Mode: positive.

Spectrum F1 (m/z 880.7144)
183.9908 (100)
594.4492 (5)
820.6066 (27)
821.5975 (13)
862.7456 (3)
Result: Tentative composition C52H99NO7P+. A better scan would help confirm this. Observed at 24.9 min.

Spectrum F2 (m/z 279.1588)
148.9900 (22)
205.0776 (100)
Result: The ion is C16H23O4+. A better scan would help confirm this. Some main peaks are unassigned, so the spectrum may be mixed. Observed at 24.6 min.

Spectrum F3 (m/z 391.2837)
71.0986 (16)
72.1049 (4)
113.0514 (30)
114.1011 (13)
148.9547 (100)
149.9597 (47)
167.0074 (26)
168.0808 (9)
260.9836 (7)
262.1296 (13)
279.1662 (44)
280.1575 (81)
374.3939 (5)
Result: Tentative composition C24H39O4+. A better scan would help confirm this. Some main peaks are unassigned, so the spectrum may be mixed. Observed at 25.1 min.

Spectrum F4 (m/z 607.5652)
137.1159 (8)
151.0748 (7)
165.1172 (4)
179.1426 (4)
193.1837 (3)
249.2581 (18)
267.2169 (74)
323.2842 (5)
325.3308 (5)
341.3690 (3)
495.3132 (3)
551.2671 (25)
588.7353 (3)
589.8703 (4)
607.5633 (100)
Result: Tentative composition C39H75O4+. A better scan would help confirm this. Observed at 25.1 min.

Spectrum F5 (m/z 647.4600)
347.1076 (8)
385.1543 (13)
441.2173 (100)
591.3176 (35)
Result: Tentative composition C42H64O3P+. A better scan would help confirm this. Some main peaks are unassigned, so the spectrum may be mixed. Observed at 24.6 min.

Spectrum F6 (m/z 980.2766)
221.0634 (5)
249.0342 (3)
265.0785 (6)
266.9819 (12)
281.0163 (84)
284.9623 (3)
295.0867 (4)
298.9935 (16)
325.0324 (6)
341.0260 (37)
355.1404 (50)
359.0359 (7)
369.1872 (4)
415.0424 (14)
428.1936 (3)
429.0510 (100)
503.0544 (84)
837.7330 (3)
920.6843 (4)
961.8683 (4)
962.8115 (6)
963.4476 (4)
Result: Reads as siloxane background ion. A better scan would help confirm this. Observed at 24.7 min.

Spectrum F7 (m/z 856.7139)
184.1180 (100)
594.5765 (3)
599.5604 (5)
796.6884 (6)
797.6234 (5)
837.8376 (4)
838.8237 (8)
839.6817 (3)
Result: Tentative composition C50H99NO7P+. A better scan would help confirm this. Some main peaks are unassigned, so the spectrum may be mixed. Observed at 25.1 min.

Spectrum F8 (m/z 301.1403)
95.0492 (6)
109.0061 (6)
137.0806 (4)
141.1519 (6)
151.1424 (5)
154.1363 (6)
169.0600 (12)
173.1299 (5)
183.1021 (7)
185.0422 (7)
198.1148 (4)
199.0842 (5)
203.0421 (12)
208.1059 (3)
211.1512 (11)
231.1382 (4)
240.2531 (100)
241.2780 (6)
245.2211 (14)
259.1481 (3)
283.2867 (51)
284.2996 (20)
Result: The ion is C16H22NaO4+. This ion alone may not settle the call. Some main peaks are unassigned, so the spectrum may be mixed. Observed at 25.0 min.

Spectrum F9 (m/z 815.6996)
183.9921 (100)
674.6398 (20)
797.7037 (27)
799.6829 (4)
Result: Tentatively the lipid SM 42:1;O2 (C47H95N2O6P, [M+H]+). Observed at 25.1 min.
Peak assignments: 183.9921 C7H5O4P+•

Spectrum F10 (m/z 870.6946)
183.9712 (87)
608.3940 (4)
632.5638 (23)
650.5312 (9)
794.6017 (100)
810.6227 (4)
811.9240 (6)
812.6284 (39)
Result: Tentative composition C50H97NO8P+. A better scan would help confirm this. Some main peaks are unassigned, so the spectrum may be mixed. Observed at 24.5 min.

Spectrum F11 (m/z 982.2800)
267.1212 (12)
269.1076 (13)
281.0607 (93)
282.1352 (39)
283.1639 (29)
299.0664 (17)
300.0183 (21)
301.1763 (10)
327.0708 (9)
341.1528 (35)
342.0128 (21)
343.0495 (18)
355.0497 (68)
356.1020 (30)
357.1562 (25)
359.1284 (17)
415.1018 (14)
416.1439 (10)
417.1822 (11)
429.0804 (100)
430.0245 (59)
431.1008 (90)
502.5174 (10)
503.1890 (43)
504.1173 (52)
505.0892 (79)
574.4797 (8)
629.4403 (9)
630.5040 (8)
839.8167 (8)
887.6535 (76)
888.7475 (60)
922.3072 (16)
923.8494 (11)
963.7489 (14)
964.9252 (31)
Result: Tentative composition C43H52NO25+. Observed at 24.7 min.
Peak assignments: 505.0892 C12H25O21+; 503.1890 C36H25NO2+•; 431.1008 C24H17NO7+•; 430.0245 C15H12NO14+; 429.0804 C21H17O10+; 416.1439 C32H18N+; 415.1018 C21H19O9+; 359.1284 C23H19O4+; 357.1562 C20H23NO5+•; 355.0497 C11H15O13+; 341.1528 C24H21O2+; 327.0708 C14H15O9+

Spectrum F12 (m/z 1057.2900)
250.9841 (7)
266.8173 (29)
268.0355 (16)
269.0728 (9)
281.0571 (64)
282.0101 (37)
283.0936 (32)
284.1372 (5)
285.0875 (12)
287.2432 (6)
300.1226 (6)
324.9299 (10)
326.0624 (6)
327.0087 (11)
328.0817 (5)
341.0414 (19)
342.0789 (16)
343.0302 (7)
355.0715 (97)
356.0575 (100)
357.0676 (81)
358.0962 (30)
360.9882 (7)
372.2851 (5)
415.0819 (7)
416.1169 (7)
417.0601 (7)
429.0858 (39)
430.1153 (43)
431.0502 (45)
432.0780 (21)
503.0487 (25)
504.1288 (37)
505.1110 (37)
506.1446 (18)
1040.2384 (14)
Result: Reads as siloxane background ion. A better scan would help confirm this. Observed at 25.0 min.

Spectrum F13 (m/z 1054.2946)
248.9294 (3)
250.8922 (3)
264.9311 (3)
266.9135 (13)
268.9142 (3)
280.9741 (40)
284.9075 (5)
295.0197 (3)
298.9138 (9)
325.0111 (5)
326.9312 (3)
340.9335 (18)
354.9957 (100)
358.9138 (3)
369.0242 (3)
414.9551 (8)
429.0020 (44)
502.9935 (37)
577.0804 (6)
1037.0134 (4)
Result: Reads as siloxane background ion. A better scan would help confirm this. Observed at 25.0 min.

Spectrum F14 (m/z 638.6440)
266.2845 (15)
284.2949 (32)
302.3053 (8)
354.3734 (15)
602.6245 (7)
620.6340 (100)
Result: Likely the lipid Cer 41:0;O2 (C41H83NO3, [M+H]+). Observed at 25.2 min.
Peak assignments: 620.6340 C41H82NO2+ loss of H2O; 602.6245 C41H80NO+ loss of 2 H2O; 354.3734 C23H48NO+; 302.3053 C18H40NO2+; 284.2949 C18H38NO+; 266.2845 C18H36N+

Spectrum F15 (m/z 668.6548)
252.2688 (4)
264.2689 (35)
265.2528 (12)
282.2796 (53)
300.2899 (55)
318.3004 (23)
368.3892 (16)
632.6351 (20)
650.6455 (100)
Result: Likely the lipid Cer 42:0;O3 (C42H85NO4, [M+H]+). Observed at 24.8 min.
Peak assignments: 650.6455 C42H84NO3+ loss of H2O; 632.6351 C42H82NO2+ loss of 2 H2O; 368.3892 C24H50NO+; 318.3004 C18H40NO3+; 300.2899 C18H38NO2+; 282.2796 C18H36NO+; 265.2528 C18H33O+; 264.2689 C18H34N+; 252.2688 C17H34N+

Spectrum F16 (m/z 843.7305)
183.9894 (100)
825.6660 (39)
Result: Tentative composition C49H100N2O6P+. A better scan would help confirm this. Observed at 25.2 min.

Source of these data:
Source: Homo sapiens
Instrument: LTQ Velos ETD
Preparation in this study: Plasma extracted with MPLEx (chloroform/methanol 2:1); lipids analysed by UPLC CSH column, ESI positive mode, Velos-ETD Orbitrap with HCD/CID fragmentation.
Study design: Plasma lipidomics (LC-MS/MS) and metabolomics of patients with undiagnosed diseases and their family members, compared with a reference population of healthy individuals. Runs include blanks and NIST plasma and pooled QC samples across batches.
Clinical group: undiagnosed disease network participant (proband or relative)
Method: LC-MS/MS lipidomics, positive mode
Material: blood plasma
Dataset: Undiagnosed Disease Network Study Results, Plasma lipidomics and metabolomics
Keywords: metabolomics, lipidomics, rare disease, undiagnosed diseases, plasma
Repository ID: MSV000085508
